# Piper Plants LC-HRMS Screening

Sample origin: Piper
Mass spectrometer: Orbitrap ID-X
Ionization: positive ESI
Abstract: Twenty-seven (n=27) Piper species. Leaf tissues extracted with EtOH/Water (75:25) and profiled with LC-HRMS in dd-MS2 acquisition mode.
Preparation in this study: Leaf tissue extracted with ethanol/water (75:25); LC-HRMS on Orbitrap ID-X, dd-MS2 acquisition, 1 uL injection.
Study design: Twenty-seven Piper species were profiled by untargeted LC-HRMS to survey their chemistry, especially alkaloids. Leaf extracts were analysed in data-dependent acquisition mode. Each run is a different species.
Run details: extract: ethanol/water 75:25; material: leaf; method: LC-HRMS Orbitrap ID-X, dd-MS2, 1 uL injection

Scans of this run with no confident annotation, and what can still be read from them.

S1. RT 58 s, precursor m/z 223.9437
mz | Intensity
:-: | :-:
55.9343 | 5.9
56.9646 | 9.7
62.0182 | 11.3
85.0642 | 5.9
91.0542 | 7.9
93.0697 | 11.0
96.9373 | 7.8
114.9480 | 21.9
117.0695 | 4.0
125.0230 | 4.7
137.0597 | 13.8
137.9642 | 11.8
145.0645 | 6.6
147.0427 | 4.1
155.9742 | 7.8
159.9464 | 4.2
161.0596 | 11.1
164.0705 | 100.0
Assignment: No confident match or formula.

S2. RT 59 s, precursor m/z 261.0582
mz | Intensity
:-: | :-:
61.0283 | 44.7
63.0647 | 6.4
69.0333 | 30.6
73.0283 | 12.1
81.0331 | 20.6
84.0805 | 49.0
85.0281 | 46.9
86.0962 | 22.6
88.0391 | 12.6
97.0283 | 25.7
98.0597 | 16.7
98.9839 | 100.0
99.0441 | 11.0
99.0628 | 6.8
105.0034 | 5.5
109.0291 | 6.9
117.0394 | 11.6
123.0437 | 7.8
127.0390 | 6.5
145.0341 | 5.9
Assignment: Fragments with one fitting formula: 123.0437 C7H7O2+, 99.0441 C5H7O2+, 98.0597 C5H8NO+, 97.0283 C5H5O2+, 88.0391 C3H6NO2+, 85.0281 C4H5O2+, 81.0331 C5H5O+, 73.0283 C3H5O2+, 69.0333 C4H5O+, 61.0283 C2H5O2+.

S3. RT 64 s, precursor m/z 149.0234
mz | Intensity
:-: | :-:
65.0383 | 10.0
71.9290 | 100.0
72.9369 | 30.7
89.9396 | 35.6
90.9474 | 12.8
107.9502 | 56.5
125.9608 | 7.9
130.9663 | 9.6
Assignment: Likely inorganic or metal-containing ion.

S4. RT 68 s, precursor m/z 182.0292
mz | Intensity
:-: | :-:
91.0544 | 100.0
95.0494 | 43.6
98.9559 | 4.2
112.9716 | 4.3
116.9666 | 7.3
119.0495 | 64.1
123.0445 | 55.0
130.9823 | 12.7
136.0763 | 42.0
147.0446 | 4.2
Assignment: Fragments with one fitting formula: 95.0494 C6H7O+, 91.0544 C7H7+. Commonly read as 91.0544 (benzyl or tropylium), though other structures fit.

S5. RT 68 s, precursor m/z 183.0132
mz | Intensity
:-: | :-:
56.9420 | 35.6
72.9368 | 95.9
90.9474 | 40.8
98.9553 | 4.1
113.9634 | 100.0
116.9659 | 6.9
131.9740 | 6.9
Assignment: Likely inorganic or metal-containing ion.

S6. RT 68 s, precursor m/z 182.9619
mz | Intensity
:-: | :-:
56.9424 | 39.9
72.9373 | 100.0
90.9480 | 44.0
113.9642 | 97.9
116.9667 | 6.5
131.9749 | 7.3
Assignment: Likely inorganic or metal-containing ion.

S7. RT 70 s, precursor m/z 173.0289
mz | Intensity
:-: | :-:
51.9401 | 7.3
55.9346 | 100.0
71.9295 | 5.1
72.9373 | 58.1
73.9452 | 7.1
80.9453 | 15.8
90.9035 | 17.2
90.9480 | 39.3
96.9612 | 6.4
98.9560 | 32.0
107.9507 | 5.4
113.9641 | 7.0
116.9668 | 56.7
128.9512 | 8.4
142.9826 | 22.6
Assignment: Likely inorganic or metal-containing ion.

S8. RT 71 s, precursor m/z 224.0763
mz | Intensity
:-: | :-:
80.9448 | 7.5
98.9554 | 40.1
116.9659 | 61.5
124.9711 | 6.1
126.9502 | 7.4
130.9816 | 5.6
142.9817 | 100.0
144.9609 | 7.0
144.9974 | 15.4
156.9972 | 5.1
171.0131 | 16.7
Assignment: Tentative composition C7H14NO7+. This ion alone may not settle the call. Some main peaks are unassigned, so the spectrum may be mixed.

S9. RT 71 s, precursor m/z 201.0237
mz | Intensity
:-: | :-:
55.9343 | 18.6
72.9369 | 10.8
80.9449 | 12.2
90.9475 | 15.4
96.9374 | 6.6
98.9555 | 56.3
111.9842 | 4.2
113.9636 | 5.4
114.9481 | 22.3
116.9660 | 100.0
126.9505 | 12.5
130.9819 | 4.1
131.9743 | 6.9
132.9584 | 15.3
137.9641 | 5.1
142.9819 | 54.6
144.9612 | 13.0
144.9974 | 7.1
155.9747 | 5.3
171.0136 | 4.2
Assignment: Likely inorganic or metal-containing ion.

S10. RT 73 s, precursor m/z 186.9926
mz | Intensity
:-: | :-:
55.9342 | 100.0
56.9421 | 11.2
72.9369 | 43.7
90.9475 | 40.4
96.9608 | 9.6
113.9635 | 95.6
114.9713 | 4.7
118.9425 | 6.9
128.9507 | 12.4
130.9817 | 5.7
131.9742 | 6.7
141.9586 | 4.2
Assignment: Likely inorganic or metal-containing ion.

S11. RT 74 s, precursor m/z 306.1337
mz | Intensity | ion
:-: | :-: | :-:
70.0649 | 10.0 | C4H8N+
98.0598 | 29.6 | C5H8NO+
106.0826 | 4.5 | 
180.0705 | 4.7 | 
192.0417 | 12.0 | C10H8O4+•
220.0369 | 85.2 | C11H8O5+•
235.0605 | 100.0 | C12H11O5+ (C4H9N lost)
Assignment: [M+H]+ of C16H19NO5; a weak lead is COc1c(C=CC(=O)N2CCCC2)cc2c(c1OC)OCO2 or something close to it.
Ranked candidates for C16H19NO5 [M+H]+: COc1c(C=CC(=O)N2CCCC2)cc2c(c1OC)OCO2 0.23; COc1cc(C=CC(=O)N2CCCC2)c(OC)c2c1OCO2 0.23; not listed 0.54

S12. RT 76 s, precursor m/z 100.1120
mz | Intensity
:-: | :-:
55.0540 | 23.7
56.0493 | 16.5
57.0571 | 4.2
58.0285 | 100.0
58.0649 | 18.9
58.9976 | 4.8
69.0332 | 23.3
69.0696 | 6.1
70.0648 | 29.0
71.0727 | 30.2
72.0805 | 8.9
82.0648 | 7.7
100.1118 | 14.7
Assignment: Ion C6H14N+, likely [M+H]+ of C6H13N; structure open.

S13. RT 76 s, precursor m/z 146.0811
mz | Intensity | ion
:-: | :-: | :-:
55.9342 | 13.0 | 
56.0493 | 19.8 | C3H6N+ (C3H6O3 lost)
58.0649 | 22.1 | C3H8N+ (C3H4O3 lost)
59.9300 | 8.2 | 
69.0696 | 41.4 | C5H9+ (CH3NO3 lost)
70.0649 | 7.7 | C4H8N+ (C2H4O3 lost)
71.0727 | 14.0 | 
72.0805 | 11.6 | C4H10N+ (C2H2O3 lost)
72.9368 | 7.2 | 
74.0601 | 5.1 | C3H8NO+ (C3H4O2 lost)
82.0648 | 56.3 | C5H8N+ (CH2O2 + H2O lost)
100.0754 | 52.1 | C5H10NO+ (CH2O2 lost)
100.1118 | 100.0 | 
100.9566 | 4.6 | 
118.0860 | 5.8 | C5H12NO2+ (CO lost)
Assignment: Ion C6H12NO3+, likely [M+H]+ of C6H11NO3; structure open.
Ranked candidates for C6H11NO3 [M+H]+: CN1CC(O)CC1C(=O)O 0.13; O=C(O)C1CCC(O)CN1 0.04; not listed 0.83

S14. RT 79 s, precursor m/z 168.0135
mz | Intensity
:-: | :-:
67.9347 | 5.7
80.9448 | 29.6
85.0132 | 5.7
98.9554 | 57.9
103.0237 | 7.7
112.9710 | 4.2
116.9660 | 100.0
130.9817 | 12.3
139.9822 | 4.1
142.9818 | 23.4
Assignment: Likely inorganic or metal-containing ion.

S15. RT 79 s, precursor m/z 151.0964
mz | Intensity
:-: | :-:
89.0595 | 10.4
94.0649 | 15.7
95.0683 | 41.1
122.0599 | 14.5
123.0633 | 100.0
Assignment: Composition C6H15O4+; not identified further. Some main peaks are unassigned, so the spectrum may be mixed.
